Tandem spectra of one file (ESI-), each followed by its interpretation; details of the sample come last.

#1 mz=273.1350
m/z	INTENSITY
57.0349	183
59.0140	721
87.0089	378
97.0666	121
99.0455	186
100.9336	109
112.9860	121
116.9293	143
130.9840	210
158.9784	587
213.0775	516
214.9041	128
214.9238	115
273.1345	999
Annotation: Ion formula probably C13H21O6-. This spectrum alone may not be enough to confirm it. The spectrum may be mixed. It comes off at 185 s. Energy setting: 28.
Fragment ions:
- 57.0349 C3H5O-
- 59.0140 C2H3O2-
- 87.0089 C3H3O3-
- 97.0666 C6H9O-
- 99.0455 C5H7O2-
- 213.0775 C10H13O5- loss of C3H8O
- 273.1345 precursor

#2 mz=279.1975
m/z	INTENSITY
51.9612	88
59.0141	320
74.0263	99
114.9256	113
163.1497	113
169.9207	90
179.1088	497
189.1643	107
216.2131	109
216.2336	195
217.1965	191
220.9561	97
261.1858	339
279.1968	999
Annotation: Tentatively the lipid FA 17:3;O (C17H28O3, [M-H]-). The spectrum may be mixed. It comes off at 182 s. Energy setting: 28.
Fragment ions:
- 59.0141 C2H3O2-
- 163.1497 C12H19-
- 179.1088 C11H15O2-
- 189.1643 C14H21- loss of C3H6O3
- 217.1965 C16H25- loss of CH2O3
- 261.1858 C17H25O2- loss of H2O
- 279.1968 precursor

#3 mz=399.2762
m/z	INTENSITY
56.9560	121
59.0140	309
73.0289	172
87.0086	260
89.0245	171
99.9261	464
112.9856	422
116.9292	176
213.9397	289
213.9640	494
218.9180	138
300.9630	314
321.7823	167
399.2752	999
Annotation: Ion formula C22H39O6-; adduct and structure open. This ion alone may not settle the call. Much of the strong signal is not assigned to this ion. It comes off at 191 s. Energy setting: 28.

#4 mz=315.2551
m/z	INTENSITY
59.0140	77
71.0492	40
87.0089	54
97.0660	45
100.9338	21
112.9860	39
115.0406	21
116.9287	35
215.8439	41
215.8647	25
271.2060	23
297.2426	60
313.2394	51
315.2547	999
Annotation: Ion C18H35O4-, likely [M-H]- of C18H36O4; structure open. The spectrum may be mixed. It comes off at 190 s. Energy setting: 28.

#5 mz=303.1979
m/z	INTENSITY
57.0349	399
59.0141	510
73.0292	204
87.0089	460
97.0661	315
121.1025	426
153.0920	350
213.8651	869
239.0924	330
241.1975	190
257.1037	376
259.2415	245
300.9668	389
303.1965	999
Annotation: Ion formula probably C19H27O3-. This scan alone may not settle the call. The spectrum may be mixed. It comes off at 183 s. Energy setting: 28.
Fragment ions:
- 57.0349 C3H5O-
- 59.0141 C2H3O2-
- 73.0292 C3H5O2-
- 87.0089 C3H3O3-
- 97.0661 C6H9O-
- 121.1025 C9H13-
- 153.0920 C9H13O2-
- 241.1975 C18H25- loss of CH2O3
- 303.1965 precursor

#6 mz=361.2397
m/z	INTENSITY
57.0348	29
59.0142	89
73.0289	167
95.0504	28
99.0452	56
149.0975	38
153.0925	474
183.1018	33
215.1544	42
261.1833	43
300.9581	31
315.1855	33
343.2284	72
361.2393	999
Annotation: Ion C22H33O4-, likely [M-H]- of C22H34O4; structure open. It comes off at 188 s. Energy setting: 28.
Fragment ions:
- 57.0348 C3H5O-
- 59.0142 C2H3O2-
- 73.0289 C3H5O2-
- 95.0504 C6H7O-
- 99.0452 C5H7O2-
- 149.0975 C10H13O-
- 153.0925 C9H13O2-
- 343.2284 C22H31O3- loss of H2O
- 361.2393 precursor

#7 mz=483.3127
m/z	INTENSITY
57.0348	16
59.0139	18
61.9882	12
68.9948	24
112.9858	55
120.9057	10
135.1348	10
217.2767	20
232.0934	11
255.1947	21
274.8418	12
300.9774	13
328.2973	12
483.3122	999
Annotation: Ion formula C30H43O5-; adduct and structure open. This scan alone may not settle the call. The spectrum may be mixed. It comes off at 191 s. Energy setting: 28.

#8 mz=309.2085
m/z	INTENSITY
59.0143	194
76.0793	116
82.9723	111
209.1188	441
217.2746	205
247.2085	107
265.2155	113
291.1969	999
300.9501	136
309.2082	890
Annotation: Ion formula probably C18H29O4-. It comes off at 188 s. Energy setting: 28.
Fragment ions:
- 59.0143 C2H3O2-
- 209.1188 C12H17O3-
- 291.1969 C18H27O3- loss of H2O
- 309.2082 precursor

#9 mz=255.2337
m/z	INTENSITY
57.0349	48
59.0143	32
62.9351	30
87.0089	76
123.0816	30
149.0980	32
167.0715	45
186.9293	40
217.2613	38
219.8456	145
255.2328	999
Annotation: Ion formula C16H31O2-; adduct and structure open. Possibly formed in the source. The spectrum may be mixed. It comes off at 181 s. Energy setting: 28.

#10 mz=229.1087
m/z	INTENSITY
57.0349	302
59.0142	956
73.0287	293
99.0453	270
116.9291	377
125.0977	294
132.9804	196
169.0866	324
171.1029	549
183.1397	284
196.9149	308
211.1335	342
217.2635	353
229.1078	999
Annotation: Ion formula probably C11H17O5-. The spectrum may be mixed. It comes off at 186 s. Energy setting: 28.
Fragment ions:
- 57.0349 C3H5O-
- 59.0142 C2H3O2-
- 73.0287 C3H5O2-
- 99.0453 C5H7O2-
- 125.0977 C8H13O-
- 169.0866 C9H13O3- loss of C2H4O2
- 171.1029 C9H15O3- loss of C2H2O2
- 229.1078 precursor

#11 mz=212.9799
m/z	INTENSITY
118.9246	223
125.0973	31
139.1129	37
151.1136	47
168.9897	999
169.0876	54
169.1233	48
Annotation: [M-H]- of C4HF7O2; probably PFBA, O=C(O)C(F)(F)C(F)(F)C(F)(F)F or a near isomer. It comes off at 183 s. Energy setting: 28.
Fragment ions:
- 168.9897 C3F7- loss of CO2
Candidates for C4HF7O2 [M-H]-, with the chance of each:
- 0.48 PFBA, O=C(O)C(F)(F)C(F)(F)C(F)(F)F
- 0.52 something else

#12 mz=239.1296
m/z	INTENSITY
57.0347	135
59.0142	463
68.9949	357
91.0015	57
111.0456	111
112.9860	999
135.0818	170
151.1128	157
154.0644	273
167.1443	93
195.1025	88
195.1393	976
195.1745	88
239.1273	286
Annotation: Ion formula probably C13H19O4-. The spectrum may be mixed. It comes off at 184 s. Energy setting: 28.
Fragment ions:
- 57.0347 C3H5O-
- 59.0142 C2H3O2-
- 111.0456 C6H7O2-
- 135.0818 C9H11O-
- 151.1128 C10H15O- loss of C3H4O3
- 154.0644 C8H10O3-•
- 167.1443 C11H19O- loss of C2O3
- 195.1025 C11H15O3- loss of C2H4O
- 195.1393 C12H19O2- loss of CO2
- 239.1273 precursor

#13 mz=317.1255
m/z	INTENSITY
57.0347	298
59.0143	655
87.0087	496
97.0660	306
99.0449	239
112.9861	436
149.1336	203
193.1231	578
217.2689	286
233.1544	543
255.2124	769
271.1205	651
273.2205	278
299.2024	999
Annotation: Precursor loses CH2O2 to 271.1205. By mass alone: 149.1336 C11H17-, 97.0660 C6H9O-, 87.0087 C3H3O3-, 59.0143 C2H3O2-, 57.0347 C3H5O-. The spectrum may be mixed. It comes off at 180 s. Energy setting: 28.

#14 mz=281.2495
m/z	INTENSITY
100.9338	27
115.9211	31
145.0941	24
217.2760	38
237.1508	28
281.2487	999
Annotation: Ion formula probably C18H33O2-. It comes off at 192 s. Energy setting: 28.

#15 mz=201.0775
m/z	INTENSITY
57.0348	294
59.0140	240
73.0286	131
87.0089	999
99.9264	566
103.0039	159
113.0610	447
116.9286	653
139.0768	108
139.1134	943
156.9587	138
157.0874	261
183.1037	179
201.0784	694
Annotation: Ion formula probably C9H13O5-. This spectrum alone may not be enough to confirm it. The spectrum may be mixed. It comes off at 187 s. Energy setting: 28.

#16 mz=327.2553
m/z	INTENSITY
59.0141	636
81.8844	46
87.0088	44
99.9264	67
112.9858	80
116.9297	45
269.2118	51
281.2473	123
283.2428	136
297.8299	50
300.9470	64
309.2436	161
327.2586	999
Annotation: Ranked ion formulas (unconfirmed): C19H35O4- (score 0.91, explains 43%). If C19H35O4-: assigned ions: 309.2436 C19H33O3-, 269.2118 C16H29O3-, 87.0088 C3H3O3-, 59.0141 C2H3O2-. The spectrum may be mixed. It comes off at 182 s. Energy setting: 28.

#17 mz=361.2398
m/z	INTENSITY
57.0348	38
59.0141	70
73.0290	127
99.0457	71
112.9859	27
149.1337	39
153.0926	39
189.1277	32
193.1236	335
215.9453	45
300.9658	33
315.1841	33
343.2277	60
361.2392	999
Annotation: Tentatively the lipid FA 22:5;O2 (C22H34O4, [M-H]-). It comes off at 179 s. Energy setting: 28.
Fragment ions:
- 57.0348 C3H5O-
- 59.0141 C2H3O2-
- 73.0290 C3H5O2-
- 99.0457 C5H7O2-
- 149.1337 C11H17-
- 153.0926 C9H13O2-
- 193.1236 C12H17O2-
- 343.2277 C22H31O3- loss of H2O
- 361.2392 precursor

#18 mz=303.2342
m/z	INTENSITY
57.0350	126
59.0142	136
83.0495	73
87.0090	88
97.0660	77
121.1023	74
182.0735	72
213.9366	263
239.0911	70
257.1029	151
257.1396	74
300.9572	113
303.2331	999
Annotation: Ion formula C20H31O2-; adduct and structure open. This scan alone may not settle the call. The spectrum may be mixed. It comes off at 186 s. Energy setting: 28.

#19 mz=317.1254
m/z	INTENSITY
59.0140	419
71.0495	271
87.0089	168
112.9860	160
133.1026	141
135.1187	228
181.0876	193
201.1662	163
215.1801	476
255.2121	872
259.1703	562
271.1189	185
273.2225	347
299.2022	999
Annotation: Ion formula probably C14H21O8-. This ion alone may not settle the call. The spectrum may be mixed. It comes off at 189 s. Energy setting: 28.

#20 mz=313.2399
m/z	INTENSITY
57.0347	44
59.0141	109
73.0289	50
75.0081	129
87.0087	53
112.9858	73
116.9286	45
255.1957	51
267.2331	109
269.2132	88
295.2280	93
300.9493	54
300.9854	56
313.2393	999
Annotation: Ion formula probably C18H33O4-. The spectrum may be mixed. It comes off at 182 s. Energy setting: 28.
Fragment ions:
- 57.0347 C3H5O-
- 59.0141 C2H3O2-
- 73.0289 C3H5O2-
- 75.0081 C2H3O3-
- 87.0087 C3H3O3-
- 267.2331 C17H31O2- loss of CH2O2
- 269.2132 C16H29O3- loss of C2H4O
- 295.2280 C18H31O3- loss of H2O
- 313.2393 precursor

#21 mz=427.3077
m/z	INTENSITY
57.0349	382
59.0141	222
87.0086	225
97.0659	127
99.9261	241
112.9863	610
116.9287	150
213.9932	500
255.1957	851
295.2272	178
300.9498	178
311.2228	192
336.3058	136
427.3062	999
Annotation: Ion C24H43O6-, likely [M-H]- of C24H44O6; structure open. The spectrum may be mixed. It comes off at 182 s. Energy setting: 28.

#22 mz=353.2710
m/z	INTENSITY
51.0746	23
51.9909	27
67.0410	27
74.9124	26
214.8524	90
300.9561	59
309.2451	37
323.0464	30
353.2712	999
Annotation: Ion formula probably C21H37O4-. This scan alone may not settle the call. The spectrum may be mixed. It comes off at 183 s. Energy setting: 28.

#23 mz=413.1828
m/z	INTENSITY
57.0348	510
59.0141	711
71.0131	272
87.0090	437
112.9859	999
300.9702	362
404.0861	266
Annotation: Ion formula probably C20H29O9-. It comes off at 192 s. Energy setting: 28.
Fragment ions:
- 57.0348 C3H5O-
- 59.0141 C2H3O2-
- 71.0131 C3H3O2-
- 87.0090 C3H3O3-

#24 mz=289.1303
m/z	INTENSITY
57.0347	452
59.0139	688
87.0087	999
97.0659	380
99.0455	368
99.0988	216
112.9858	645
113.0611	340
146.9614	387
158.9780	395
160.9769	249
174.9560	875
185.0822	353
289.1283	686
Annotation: Likely magnesium adduct ion: MgC12H24NO3Cl-. It comes off at 192 s. Energy setting: 28.

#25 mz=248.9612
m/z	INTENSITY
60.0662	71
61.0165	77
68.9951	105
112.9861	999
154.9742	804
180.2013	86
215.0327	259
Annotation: Likely inorganic or metal-containing ion. It comes off at 180 s. Energy setting: 28.

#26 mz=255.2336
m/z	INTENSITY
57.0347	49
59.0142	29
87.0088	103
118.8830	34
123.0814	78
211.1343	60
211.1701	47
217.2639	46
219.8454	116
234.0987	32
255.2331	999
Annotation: Ion C16H31O2-, likely [M-H]- of C16H32O2; structure open. The spectrum may be mixed. It comes off at 189 s. Energy setting: 28.

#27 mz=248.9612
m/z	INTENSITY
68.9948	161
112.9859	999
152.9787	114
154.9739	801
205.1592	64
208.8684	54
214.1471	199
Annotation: Likely inorganic or metal-containing ion. It comes off at 188 s. Energy setting: 28.

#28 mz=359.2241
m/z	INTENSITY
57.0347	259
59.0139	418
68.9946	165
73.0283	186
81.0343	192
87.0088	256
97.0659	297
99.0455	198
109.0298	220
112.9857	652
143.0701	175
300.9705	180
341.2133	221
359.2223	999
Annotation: Ion formula probably C22H31O4-. It comes off at 181 s. Energy setting: 28.

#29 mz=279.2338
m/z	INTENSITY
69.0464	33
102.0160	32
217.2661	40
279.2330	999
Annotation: Ion formula probably C18H31O2-. It comes off at 187 s. Energy setting: 28.

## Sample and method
Organism: Mus musculus
MS platform: Thermo Q Exactive HF hybrid Orbitrap
Preparation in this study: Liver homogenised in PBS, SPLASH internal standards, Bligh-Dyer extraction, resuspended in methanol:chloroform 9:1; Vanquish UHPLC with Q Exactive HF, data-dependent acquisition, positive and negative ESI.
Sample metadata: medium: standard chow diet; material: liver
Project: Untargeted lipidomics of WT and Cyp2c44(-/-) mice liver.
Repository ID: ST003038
